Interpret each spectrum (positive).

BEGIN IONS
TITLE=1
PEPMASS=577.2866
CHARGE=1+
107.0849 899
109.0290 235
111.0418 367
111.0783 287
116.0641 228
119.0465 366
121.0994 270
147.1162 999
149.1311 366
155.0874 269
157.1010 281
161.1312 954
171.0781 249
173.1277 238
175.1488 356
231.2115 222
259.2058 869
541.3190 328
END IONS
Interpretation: By mass alone: 157.1010 C12H13+, 147.1162 C11H15+, 109.0290 C6H5O2+. Retention time: 484 s.

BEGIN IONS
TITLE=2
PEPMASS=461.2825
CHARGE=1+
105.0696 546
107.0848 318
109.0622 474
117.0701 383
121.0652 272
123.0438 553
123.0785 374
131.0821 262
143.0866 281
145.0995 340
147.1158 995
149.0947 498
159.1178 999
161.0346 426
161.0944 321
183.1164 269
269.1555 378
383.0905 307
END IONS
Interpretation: By mass alone: 117.0701 C9H9+, 105.0696 C8H9+. Retention time: 490 s.

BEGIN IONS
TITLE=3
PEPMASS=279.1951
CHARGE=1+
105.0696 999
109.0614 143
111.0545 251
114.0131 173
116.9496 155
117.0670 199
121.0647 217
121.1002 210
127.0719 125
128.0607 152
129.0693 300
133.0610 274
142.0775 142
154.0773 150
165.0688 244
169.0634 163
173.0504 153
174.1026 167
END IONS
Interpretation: Composition C17H27O3+; not identified further. Much of the strong signal is not assigned to this ion. Retention time: 502 s.

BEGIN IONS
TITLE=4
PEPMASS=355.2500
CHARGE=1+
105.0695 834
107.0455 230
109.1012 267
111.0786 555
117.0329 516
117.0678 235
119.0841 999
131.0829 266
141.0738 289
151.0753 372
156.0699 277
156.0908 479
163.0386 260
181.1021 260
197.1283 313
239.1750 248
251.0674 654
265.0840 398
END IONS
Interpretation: By mass alone: 109.1012 C8H13+, 105.0695 C8H9+. Retention time: 510 s.

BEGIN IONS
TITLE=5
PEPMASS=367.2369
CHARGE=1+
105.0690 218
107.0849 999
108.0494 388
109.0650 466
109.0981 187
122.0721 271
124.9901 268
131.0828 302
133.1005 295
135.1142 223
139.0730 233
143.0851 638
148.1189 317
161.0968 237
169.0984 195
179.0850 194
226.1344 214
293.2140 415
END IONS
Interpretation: By mass alone: 143.0851 C11H11+, 133.1005 C10H13+, 107.0849 C8H11+. Retention time: 508 s.

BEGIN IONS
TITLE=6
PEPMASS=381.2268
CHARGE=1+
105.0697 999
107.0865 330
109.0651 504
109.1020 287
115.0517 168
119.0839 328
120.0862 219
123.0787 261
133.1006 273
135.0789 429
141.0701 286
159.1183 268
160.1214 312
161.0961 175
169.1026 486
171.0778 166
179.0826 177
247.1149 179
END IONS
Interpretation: Ion formula probably C21H33O6+. Confidence 0.59. Retention time: 490 s.
Peaks:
247.1149 = C11H19O6+
161.0961 = C11H13O+
141.0701 = C11H9+
135.0789 = C9H11O+
133.1006 = C10H13+
123.0787 = C8H11O+
119.0839 = C9H11+
109.1020 = C8H13+
109.0651 = C7H9O+
107.0865 = C8H11+
105.0697 = C8H9+

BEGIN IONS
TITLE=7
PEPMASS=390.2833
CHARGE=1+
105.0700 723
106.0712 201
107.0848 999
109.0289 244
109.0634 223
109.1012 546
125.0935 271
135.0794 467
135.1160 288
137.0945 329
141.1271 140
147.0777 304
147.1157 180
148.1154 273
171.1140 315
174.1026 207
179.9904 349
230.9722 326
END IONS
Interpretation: By mass alone: 109.1012 C8H13+, 109.0289 C6H5O2+, 105.0700 C8H9+. Retention time: 509 s.

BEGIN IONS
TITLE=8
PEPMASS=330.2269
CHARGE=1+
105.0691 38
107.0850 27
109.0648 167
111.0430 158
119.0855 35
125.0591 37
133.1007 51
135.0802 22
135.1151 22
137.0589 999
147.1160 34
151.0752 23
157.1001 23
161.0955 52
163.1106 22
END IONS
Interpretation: Ion formula probably C17H32NO5+. Confidence 0.82. Retention time: 513 s.
Peaks:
161.0955 = C11H13O+
137.0589 = C8H9O2+
133.1007 = C10H13+
111.0430 = C6H7O2+
109.0648 = C7H9O+

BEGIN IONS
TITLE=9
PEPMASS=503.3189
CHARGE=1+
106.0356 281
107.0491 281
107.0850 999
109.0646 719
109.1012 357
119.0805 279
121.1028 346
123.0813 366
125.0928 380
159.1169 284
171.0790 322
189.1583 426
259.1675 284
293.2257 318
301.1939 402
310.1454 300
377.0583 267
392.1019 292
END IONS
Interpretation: By mass alone: 159.1169 C12H15+, 123.0813 C8H11O+, 119.0805 C4H11N2O2+, 109.1012 C8H13+, 107.0850 C8H11+. Retention time: 511 s.

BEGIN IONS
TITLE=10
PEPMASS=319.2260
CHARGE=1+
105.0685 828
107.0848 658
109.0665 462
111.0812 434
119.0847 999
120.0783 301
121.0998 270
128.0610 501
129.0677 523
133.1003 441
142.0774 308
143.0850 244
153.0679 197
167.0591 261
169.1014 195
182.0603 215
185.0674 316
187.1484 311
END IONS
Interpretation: C20H31O3+; most likely C20H30O3 as [M+H]+. No structure assigned. Confidence 0.83. Retention time: 500 s.
Peaks:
187.1484 = C14H19+
169.1014 = C13H13+
153.0679 = C12H9+
143.0850 = C11H11+
133.1003 = C10H13+
121.0998 = C9H13+
119.0847 = C9H11+
111.0812 = C7H11O+
107.0848 = C8H11+
105.0685 = C8H9+

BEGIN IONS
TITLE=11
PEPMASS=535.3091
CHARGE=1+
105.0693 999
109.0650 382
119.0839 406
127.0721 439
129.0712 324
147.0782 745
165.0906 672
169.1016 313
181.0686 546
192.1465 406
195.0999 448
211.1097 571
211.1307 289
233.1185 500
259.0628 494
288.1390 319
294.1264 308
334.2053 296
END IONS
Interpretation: By mass alone: 169.1016 C13H13+. Retention time: 484 s.

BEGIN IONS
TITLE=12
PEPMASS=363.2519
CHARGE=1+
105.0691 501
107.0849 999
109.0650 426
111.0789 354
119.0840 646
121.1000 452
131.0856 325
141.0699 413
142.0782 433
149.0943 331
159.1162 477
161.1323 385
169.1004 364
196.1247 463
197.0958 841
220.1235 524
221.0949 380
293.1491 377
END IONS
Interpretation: C22H35O4+; most likely C22H34O4 as [M+H]+. No structure assigned. Confidence 0.83. Retention time: 510 s.
Peaks:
197.0958 = C14H13O+
169.1004 = C13H13+
161.1323 = C12H17+
159.1162 = C12H15+
149.0943 = C10H13O+
141.0699 = C11H9+
131.0856 = C10H11+
121.1000 = C9H13+
119.0840 = C9H11+
111.0789 = C7H11O+
109.0650 = C7H9O+
107.0849 = C8H11+
105.0691 = C8H9+
Chance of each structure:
CCC1OC(=O)CC(O)C(C)C(O)C(C)CC(C)C(=O)C=CC(C)=CC1C as [M+H-H2O]+ (4%)
CC(=O)OC(CC1(C)C(C)CCC2(C)C(C)=CC(=O)CC21)C(C)=CCO as [M+H]+ (4%)
14-acetyl-mutilin, C=CC1(C)CC(OC(C)=O)C2(C)C(C)CCC3(CCC(=O)C32)C(C)C1O as [M+H]+ (3%)
something else (89%)

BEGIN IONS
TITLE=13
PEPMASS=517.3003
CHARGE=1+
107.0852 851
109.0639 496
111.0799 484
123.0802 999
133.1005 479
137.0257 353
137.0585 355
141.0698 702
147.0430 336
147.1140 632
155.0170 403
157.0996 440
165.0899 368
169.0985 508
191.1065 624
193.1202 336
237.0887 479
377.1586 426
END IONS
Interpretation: By mass alone: 141.0698 C11H9+, 133.1005 C10H13+, 107.0852 C8H11+. Retention time: 486 s.

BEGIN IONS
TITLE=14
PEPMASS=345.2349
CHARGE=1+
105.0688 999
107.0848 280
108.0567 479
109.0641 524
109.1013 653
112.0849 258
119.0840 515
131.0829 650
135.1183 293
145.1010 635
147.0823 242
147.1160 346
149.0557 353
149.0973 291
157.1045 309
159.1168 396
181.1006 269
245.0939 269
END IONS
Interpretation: By mass alone: 159.1168 C12H15+, 145.1010 C11H13+, 109.1013 C8H13+. Retention time: 510 s.

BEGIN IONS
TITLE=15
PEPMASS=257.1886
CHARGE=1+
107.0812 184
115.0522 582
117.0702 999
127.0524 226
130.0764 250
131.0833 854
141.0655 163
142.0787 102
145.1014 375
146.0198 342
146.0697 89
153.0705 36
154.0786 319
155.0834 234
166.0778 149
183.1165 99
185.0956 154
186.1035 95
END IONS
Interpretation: By mass alone: 145.1014 C11H13+, 117.0702 C9H9+. Retention time: 484 s.

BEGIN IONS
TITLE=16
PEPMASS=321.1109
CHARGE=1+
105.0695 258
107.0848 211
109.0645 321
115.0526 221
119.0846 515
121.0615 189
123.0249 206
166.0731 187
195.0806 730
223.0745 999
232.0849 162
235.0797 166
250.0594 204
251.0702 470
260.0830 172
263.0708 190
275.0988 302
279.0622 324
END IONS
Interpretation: Ion formula probably C20H17O4+. Confidence 0.78. Retention time: 506 s.
Peaks:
279.0622 = C17H11O4+ (C3H6 lost)
263.0708 = C17H11O3+ (C3H6O lost)
251.0702 = C16H11O3+ (C4H6O lost)
223.0745 = C15H11O2+ (C5H6O2 lost)
195.0806 = C14H11O+
119.0846 = C9H11+
115.0526 = C9H7+
109.0645 = C7H9O+
107.0848 = C8H11+
105.0695 = C8H9+

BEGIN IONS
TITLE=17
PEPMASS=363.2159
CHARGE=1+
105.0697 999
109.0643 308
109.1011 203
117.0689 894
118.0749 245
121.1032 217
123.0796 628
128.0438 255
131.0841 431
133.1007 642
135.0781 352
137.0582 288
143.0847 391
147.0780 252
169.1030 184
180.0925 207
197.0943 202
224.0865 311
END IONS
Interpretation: C21H31O5+; most likely C21H30O5 as [M+H]+. No structure assigned. Confidence 0.88. Retention time: 490 s.
Peaks:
197.0943 = C14H13O+
143.0847 = C11H11+
137.0582 = C8H9O2+
133.1007 = C10H13+
131.0841 = C10H11+
123.0796 = C8H11O+
117.0689 = C9H9+
109.1011 = C8H13+
109.0643 = C7H9O+
105.0697 = C8H9+

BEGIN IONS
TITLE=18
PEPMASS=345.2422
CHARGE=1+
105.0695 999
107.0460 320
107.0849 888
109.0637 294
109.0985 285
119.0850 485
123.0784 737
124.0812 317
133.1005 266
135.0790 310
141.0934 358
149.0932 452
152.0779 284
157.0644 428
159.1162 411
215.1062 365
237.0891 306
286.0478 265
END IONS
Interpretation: C22H33O3+; most likely C22H32O3 as [M+H]+. No structure assigned. Retention time: 489 s.

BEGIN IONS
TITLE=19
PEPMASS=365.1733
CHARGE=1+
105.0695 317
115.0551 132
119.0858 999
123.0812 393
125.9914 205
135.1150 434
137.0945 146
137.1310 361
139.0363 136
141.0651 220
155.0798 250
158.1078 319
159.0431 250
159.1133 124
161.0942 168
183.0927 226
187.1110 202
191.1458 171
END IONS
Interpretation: By mass alone: 123.0812 C8H11O+, 119.0858 C9H11+, 105.0695 C8H9+. Ranked ion formulas (unconfirmed): C15H29N2O6S+ (score 0.12, explains 88%). Retention time: 504 s.

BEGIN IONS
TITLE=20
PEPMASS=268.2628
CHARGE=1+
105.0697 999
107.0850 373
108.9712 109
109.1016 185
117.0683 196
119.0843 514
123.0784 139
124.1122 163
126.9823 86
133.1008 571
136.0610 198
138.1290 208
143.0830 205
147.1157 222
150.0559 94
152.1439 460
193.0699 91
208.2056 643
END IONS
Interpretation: Ion formula probably C17H34NO+. Confidence 0.64. Retention time: 504 s.
Peaks:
208.2056 = C14H26N+ (C3H8O lost)
152.1439 = C10H18N+
147.1157 = C11H15+
133.1008 = C10H13+
124.1122 = C8H14N+
119.0843 = C9H11+
109.1016 = C8H13+
107.0850 = C8H11+
105.0697 = C8H9+

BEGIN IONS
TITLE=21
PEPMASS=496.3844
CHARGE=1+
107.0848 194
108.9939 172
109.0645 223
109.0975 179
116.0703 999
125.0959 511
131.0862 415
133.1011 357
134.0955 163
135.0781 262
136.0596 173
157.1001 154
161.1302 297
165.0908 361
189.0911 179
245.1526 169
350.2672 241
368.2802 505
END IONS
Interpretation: By mass alone: 133.1011 C10H13+, 131.0862 C10H11+, 116.0703 C5H10NO2+. Retention time: 497 s.

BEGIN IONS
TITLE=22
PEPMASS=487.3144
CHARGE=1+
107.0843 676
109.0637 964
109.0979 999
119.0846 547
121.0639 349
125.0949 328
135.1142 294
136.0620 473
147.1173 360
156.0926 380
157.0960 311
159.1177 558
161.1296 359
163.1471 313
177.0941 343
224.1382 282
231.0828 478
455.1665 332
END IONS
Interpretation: By mass alone: 147.1173 C11H15+. Retention time: 486 s.

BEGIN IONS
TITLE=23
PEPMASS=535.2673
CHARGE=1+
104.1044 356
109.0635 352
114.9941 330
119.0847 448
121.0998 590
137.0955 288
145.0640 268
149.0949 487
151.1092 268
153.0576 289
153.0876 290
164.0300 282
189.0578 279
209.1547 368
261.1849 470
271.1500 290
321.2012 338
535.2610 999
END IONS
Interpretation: C30H40NaO7+; most likely C30H40O7 as [M+Na]+. No structure assigned. This ion alone may not settle the call. Confidence 0.70. Retention time: 495 s.
Peaks:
535.2610 = precursor
321.2012 = C17H30NaO4+
271.1500 = C12H24NaO5+
261.1849 = C17H25O2+
209.1547 = C13H21O2+
153.0876 = C7H14NaO2+
151.1092 = C8H16NaO+
149.0949 = C10H13O+
145.0640 = C10H9O+
137.0955 = C9H13O+
119.0847 = C9H11+
109.0635 = C7H9O+

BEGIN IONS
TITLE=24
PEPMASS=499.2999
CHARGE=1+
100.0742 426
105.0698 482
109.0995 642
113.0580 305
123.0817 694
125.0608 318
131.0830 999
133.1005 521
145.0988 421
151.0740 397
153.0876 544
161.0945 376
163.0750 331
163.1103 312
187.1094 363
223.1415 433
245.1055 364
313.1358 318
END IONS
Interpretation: By mass alone: 133.1005 C10H13+, 105.0698 C8H9+. Retention time: 506 s.

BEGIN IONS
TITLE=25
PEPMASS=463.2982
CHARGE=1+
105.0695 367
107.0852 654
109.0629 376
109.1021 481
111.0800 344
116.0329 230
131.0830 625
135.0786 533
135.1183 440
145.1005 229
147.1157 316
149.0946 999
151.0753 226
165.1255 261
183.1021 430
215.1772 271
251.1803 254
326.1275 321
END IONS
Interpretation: By mass alone: 145.1005 C11H13+, 116.0329 C4H6NO3+, 109.1021 C8H13+, 107.0852 C8H11+, 105.0695 C8H9+. Retention time: 509 s.

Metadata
Organism or sample type: Oldenlandia diffusa
Instrument: 6545 Q-TOF LC/MS
Preparation in this study: 50% ethanol extract; LC-Q-TOF (Agilent 6545), positive ion mode, data-dependent acquisition.
Study design: Herbal medicine extract of Oldenlandia diffusa (BHSSC) was prepared with 50% ethanol and profiled by LC-Q-TOF in positive ion mode. Five replicate data-dependent acquisition runs are provided with no comparison groups.
Sample metadata: material: herbal medicine (traditional Chinese medicine) extract; extract: 50% ethanol
Dataset: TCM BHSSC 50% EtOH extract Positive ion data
